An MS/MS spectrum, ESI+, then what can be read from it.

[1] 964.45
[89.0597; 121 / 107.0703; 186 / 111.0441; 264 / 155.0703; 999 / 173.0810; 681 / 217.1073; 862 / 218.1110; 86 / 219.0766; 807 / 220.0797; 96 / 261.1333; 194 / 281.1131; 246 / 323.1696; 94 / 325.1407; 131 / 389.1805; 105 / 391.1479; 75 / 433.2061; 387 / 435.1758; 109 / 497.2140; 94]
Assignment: Small ions: 173.0810 C8H13O4+, 155.0703 C8H11O3+, 111.0441 C6H7O2+, 107.0703 C4H11O3+, 89.0597 C4H9O2+. Retention time: 513 s.

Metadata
Source given for the study: environmental samples
MS platform: Q Exactive
Study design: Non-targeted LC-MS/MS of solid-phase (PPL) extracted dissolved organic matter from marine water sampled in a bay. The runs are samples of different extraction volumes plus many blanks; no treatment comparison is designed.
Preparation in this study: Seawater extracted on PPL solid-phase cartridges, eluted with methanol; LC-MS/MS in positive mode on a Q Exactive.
Extract: PPL solid-phase extraction
Material: seawater dissolved organic matter
Method: positive mode
Title: Marine DOM Hawaii K-Bay Survey
Keywords: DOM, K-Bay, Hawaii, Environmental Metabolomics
